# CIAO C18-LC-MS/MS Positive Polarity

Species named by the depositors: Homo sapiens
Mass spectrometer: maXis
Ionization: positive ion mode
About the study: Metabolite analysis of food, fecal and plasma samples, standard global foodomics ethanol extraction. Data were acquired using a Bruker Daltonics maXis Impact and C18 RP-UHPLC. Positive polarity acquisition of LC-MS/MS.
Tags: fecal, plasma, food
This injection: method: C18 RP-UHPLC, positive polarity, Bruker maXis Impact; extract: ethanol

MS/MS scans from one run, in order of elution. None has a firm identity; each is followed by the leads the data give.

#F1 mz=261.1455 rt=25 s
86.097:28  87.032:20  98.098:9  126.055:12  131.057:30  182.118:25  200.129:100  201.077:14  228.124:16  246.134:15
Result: Ion formula probably C11H21N2O5+. Confidence 0.86.
Assigned peaks: 86.097 C5H12N+ loss of C6H9NO5; 98.098 C6H12N+ loss of C5H9NO5; 126.055 C6H8NO2+ loss of C5H13NO3; 182.118 C10H16NO2+ loss of CH5NO3; 200.129 C10H18NO3+ loss of CH3NO2; 201.077 C9H13O5+ loss of C2H8N2

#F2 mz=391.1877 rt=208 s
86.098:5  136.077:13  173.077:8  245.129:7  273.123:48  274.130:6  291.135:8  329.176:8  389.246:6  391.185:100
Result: Candidate ion formulas, none certain: C20H27N2O6+ (78% of fragment height). Mass differences fit C6H10O4 to 245.129.

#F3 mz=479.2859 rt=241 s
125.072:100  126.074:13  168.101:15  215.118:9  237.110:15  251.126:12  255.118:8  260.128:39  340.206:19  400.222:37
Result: Not annotated.

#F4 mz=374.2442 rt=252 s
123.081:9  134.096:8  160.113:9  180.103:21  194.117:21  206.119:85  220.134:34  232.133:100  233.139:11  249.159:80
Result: Ion C21H32N3O3+, likely [M+H]+ of C21H31N3O3; structure open. Confidence 0.83.
Assigned peaks: 160.113 C11H14N+; 180.103 C10H14NO2+ loss of C11H18N2O; 206.119 C12H16NO2+ loss of C9H16N2O; 220.134 C13H18NO2+ loss of C8H14N2O; 232.133 C14H18NO2+ loss of C7H14N2O; 249.159 C14H21N2O2+ loss of C7H11NO

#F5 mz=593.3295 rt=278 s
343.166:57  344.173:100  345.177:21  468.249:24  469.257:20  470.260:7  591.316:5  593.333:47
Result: Ion C33H45N4O6+, likely [M+H]+ of C33H44N4O6; structure open. Likely class: Tetrapyrroles and derivatives. Confidence 0.73.
Assigned peaks: 343.166 C19H23N2O4+; 344.173 C19H24N2O4+•; 468.249 C26H34N3O5+ loss of C7H11NO; 469.257 C26H35N3O5+•; 593.333 C33H45N4O6+ (precursor)
Chance of each structure for C33H44N4O6 [M+H]+: 0.16 CCC1=C(C)C(Cc2[nH]c(C=C3N=C(CC4NC(=O)C(C)C4CC)C(C)=C3CCC(=O)O)c(CCC(=O)O)c2C)NC1=O (in silico); 0.84 something else

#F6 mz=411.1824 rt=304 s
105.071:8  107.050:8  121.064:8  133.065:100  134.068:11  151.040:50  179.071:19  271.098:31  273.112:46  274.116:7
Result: By mass alone: 107.050 C7H7O+, 105.071 C8H9+.

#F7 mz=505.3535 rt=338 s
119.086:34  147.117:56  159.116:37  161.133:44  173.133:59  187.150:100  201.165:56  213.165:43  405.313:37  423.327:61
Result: [M+H]+ of C30H48O6; a weak lead is Arjungenin, CC1(C)CCC2(C(=O)O)CCC3(C)C(=CCC4C5(C)CC(O)C(O)C(C)(CO)C5CCC43C)C2C1O or something close to it. Likely class: Prenol lipids. Confidence 0.56.
Assigned peaks: 119.086 C9H11+; 147.117 C11H15+; 161.133 C12H17+; 173.133 C13H17+; 187.150 C14H19+; 201.165 C15H21+; 213.165 C16H21+; 423.327 C29H43O2+ loss of CH6O4
Chance of each structure for C30H48O6 [M+H]+: 0.15 Myrianthic acid, CC1CCC2(C(=O)O)CCC3(C)C(=CCC4C5(C)CC(O)C(O)C(C)(CO)C5CCC43C)C2C1(C)O; 0.10 Arjungenin, CC1(C)CCC2(C(=O)O)CCC3(C)C(=CCC4C5(C)CC(O)C(O)C(C)(CO)C5CCC43C)C2C1O; 0.04 1,2,3,19-Tetrahydroxyurs-12-en-28-oic acid, CC1CCC2(C(=O)O)CCC3(C)C(=CCC4C5(C)C(O)C(O)C(O)C(C)(C)C5CCC43C)C2C1(C)O; 0.71 something else

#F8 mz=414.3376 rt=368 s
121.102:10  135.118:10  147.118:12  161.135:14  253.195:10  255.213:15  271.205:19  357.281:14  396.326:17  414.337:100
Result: Tentatively Solasodine, CC1CCC2(NC1)OC1CC3C4CC=C5CC(O)CCC5(C)C4CCC3(C)C1C2C (C27H43NO2, [M+H]+). Likely class: Steroids and steroid derivatives. Confidence 0.55.
Assigned peaks: 135.118 C10H15+; 147.118 C11H15+; 253.195 C19H25+ loss of C8H19NO2; 255.213 C19H27+ loss of C8H17NO2; 271.205 C19H27O+ loss of C8H17NO; 357.281 C24H37O2+ loss of C3H7N; 396.326 C27H42NO+ loss of H2O; 414.337 C27H44NO2+ (precursor)
Chance of each structure for C27H43NO2 [M+H]+: 0.55 Solasodine, CC1CCC2(NC1)OC1CC3C4CC=C5CC(O)CCC5(C)C4CCC3(C)C1C2C; 0.07 CC1CCC2(NC1)OC1CC3C4CCC5CCC=C(O)C5(C)C4CCC3(C)C1C2C; 0.04 CC1CC=C(C(C)C2C(O)CC3C4CC=C5CC(O)CCC5(C)C4CCC32C)NC1; 0.04 CC1CCC2(NC1)OC1CC3C4CC=C5CC(O)CCC5(C)C4CCC3C1(C)C2C; 0.03 CC1CCC2(NC1)OC1C(O)C3C4CC=C5CCCCC5(C)C4CCC3(C)C1C2C (in silico); 0.27 something else
